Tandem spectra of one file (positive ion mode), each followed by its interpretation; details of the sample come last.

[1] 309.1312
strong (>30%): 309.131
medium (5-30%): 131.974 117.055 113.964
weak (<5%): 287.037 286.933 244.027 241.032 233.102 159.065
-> Tentative composition C14H22NaO6+. This ion alone may not settle the call. Eluted at 103 s.

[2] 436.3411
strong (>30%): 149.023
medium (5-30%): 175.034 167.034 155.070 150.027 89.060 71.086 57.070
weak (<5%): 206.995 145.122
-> Fragment formulas: 167.034 C8H7O4+, 155.070 C8H11O3+, 149.023 C8H5O3+, 71.086 C5H11+, 57.070 C4H9+. Ion C26H46NO4+, likely [M+NH4]+ of C26H42O4; structure open. Likely class: Benzene and substituted derivatives. Eluted at 104 s.
Chance of each structure for C26H42O4 [M+NH4]+: Dinonyl phthalate, CCCCCCCCCOC(=O)c1ccccc1C(=O)OCCCCCCCCC: 0.11; Octyl decyl phthalate, CCCCCCCCCCOC(=O)c1ccccc1C(=O)OCCCCCCCC: 0.05; 1-O-heptyl 2-O-undecyl benzene-1,2-dicarboxylate, CCCCCCCCCCCOC(=O)c1ccccc1C(=O)OCCCCCCC: 0.04; bis(2-ethylheptyl) benzene-1,2-dicarboxylate, CCCCCC(CC)COC(=O)c1ccccc1C(=O)OCC(CC)CCCCC: 0.03; none of these: 0.77

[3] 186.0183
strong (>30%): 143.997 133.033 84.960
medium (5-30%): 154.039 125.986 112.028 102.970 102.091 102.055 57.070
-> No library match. Formula: undetermined. By mass alone: 102.055 C4H8NO2+. Eluted at 104 s.

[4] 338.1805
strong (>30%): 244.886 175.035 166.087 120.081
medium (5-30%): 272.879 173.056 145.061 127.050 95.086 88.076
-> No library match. Formula: undetermined. By mass alone: 166.087 C9H12NO2+, 145.061 C5H9N2O3+, 127.050 C5H7N2O2+, 120.081 C8H10N+, 88.076 C4H10NO+. Commonly read as 120.081 (phenylalanine immonium), though other structures fit. Eluted at 104 s.

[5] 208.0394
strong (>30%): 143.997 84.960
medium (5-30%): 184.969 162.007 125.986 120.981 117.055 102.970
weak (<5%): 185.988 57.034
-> Likely calcium adduct ion: CaC7H10N3O2+. Eluted at 106 s.

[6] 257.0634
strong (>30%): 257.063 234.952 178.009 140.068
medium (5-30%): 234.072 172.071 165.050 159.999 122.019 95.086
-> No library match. Formula: undetermined. Eluted at 106 s.

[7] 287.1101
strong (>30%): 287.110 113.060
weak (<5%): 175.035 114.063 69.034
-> Tentative composition C11H20NaO7+. The call may need more than this one scan. Eluted at 107 s.

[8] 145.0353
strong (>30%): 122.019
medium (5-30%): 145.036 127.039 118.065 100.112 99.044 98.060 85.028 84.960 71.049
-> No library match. Formula: undetermined. By mass alone: 99.044 C5H7O2+, 85.028 C4H5O2+, 71.049 C4H7O+. Eluted at 108 s.

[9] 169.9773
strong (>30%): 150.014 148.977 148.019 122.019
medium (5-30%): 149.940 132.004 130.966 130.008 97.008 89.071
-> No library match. Formula: undetermined. Eluted at 110 s.

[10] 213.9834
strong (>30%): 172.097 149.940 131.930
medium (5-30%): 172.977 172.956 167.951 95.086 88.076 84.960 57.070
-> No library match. Formula: undetermined. Eluted at 112 s.

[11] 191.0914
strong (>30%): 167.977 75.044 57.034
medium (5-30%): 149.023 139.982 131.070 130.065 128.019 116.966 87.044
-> Ion C8H15O5+, likely [M+H]+ of C8H14O5; structure open. Eluted at 113 s.

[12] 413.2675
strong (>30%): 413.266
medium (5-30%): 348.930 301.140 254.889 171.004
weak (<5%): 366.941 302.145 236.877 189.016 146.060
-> The ion is C24H38NaO4+. This scan alone may not settle the call. Eluted at 113 s.

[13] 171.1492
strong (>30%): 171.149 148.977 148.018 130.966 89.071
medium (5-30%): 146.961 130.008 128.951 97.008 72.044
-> Peaks explained: 89.071 C3H9N2O+, 72.044 C3H6NO+. Tentative composition C9H19N2O+. Much of the strong signal is not assigned to this ion. Eluted at 115 s.

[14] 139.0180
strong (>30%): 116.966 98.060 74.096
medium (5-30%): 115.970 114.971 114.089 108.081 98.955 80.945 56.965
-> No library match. Formula: undetermined. Eluted at 115 s.

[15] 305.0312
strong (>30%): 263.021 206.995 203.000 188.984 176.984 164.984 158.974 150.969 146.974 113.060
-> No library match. Candidate ion formulas, none certain: C9H16NaO6P2+ (98% of fragment height). Precursor loses C2H2O to 263.021, C6H10O4 to 158.974. By mass alone: 113.060 C6H9O2+. Eluted at 118 s.

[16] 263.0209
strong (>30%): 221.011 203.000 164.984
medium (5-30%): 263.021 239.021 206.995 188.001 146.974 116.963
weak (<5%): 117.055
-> Likely iron adduct ion: FeC8H15O6+. Eluted at 119 s.

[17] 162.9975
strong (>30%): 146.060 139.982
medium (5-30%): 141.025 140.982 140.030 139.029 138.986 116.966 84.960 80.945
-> Likely inorganic or metal-containing ion. Eluted at 120 s.

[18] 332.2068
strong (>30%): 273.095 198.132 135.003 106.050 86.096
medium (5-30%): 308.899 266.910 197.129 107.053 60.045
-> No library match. Formula: undetermined. By mass alone: 106.050 C3H8NO3+, 86.096 C5H12N+, 60.045 C2H6NO+. Commonly read as 86.096 (leucine or isoleucine immonium), though other structures fit. Eluted at 121 s.

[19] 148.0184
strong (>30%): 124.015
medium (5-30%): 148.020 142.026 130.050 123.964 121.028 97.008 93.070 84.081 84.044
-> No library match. Formula: undetermined. Eluted at 121 s.

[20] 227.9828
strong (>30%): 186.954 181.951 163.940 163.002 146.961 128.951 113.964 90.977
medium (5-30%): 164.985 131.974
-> Likely iron adduct ion: FeC6H8N2O4+. Eluted at 122 s.

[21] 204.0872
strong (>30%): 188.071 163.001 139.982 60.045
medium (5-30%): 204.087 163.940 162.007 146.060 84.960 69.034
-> Tentative composition C8H14NO5+. The call may need more than this one scan. Much of the strong signal is not assigned to this ion. Eluted at 122 s.

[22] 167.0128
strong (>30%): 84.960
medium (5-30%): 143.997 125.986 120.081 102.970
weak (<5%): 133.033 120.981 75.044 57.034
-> Likely calcium adduct ion: CaC5H7N2O2+. Eluted at 122 s.

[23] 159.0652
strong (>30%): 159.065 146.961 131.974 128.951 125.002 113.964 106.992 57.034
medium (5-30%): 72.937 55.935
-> Ion C7H11O4+, likely [M+H]+ of C7H10O4; structure open. Much of the strong signal is not assigned to this ion. Eluted at 122 s.

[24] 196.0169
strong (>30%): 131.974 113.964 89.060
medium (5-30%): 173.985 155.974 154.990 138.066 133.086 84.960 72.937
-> Likely iron adduct ion: FeC6H10N3O+. Eluted at 123 s.

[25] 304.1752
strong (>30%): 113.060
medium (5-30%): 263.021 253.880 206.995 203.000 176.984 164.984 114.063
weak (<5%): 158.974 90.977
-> Likely C=C(C)C(=O)OCCOCCOCCOC(=O)C(=C)C (C14H22O6, [M+NH4]+). Likely class: Carboxylic acids and derivatives. Eluted at 125 s.
Chance of each structure for C14H22O6 [M+NH4]+: C=C(C)C(=O)OCCOCCOCCOC(=O)C(=C)C: 0.70; none of these: 0.30

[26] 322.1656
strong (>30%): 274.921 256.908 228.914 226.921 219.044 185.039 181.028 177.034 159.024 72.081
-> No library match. Formula: undetermined. By mass alone: 72.081 C4H10N+. Eluted at 125 s.

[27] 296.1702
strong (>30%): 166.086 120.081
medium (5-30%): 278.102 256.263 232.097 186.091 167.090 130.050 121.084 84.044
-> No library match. Candidate ion formulas, none certain: C12H26NO7+ (58% of fragment height). By mass alone: 84.044 C4H6NO+. Commonly read as 84.044 (glutamate or glutamine fragment), though other structures fit. Eluted at 125 s.

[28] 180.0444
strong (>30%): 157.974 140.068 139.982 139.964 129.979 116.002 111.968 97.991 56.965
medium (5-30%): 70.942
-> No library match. Formula: undetermined. Eluted at 126 s.

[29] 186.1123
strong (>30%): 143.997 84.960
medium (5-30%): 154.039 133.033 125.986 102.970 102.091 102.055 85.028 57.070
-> Tentative composition C9H16NO3+. The call may need more than this one scan. Much of the strong signal is not assigned to this ion. Eluted at 127 s.

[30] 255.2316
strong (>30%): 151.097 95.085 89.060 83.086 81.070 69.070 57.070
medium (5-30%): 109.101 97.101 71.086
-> The ion is C16H31O2+. Likely class: Fatty Acyls. Eluted at 127 s.

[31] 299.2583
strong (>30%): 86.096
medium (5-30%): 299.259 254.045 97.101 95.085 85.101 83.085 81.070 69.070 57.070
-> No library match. Formula: undetermined. By mass alone: 97.101 C7H13+, 95.085 C7H11+, 86.096 C5H12N+, 81.070 C6H9+, 69.070 C5H9+. Commonly read as 86.096 (leucine or isoleucine immonium), though other structures fit. Eluted at 127 s.

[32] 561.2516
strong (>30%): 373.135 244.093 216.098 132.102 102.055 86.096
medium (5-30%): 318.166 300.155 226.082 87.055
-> Tentative composition C22H37N6O11+. Eluted at 129 s.

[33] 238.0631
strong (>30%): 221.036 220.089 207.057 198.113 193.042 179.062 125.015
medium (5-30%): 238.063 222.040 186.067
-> The ion is C12H13ClNO2+. This scan alone may not settle the call. Eluted at 130 s.

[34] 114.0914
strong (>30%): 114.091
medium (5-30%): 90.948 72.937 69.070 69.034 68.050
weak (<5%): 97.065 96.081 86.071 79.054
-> Fragment formulas: 97.065 C6H9O+, 96.081 C6H10N+, 79.054 C6H7+, 69.070 C5H9+, 69.034 C4H5O+, 68.050 C4H6N+. Ion C6H12NO+, likely [M+H]+ of C6H11NO; structure open. Eluted at 130 s.
Chance of each structure for C6H11NO [M+H]+: Caprolactam, OC1=NCCCCC1: 0.25; 3-iminohexan-2-one, CCCC(=N)C(C)=O: 0.05; none of these: 0.70

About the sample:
Species: Baboon
Acquired on: Q Exactive
Preparation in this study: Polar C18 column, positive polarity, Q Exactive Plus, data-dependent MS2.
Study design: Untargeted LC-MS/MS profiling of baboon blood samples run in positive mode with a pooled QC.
Sample: method: Polar C18, positive polarity, Q Exactive Plus, ddMS2; material: blood
Title: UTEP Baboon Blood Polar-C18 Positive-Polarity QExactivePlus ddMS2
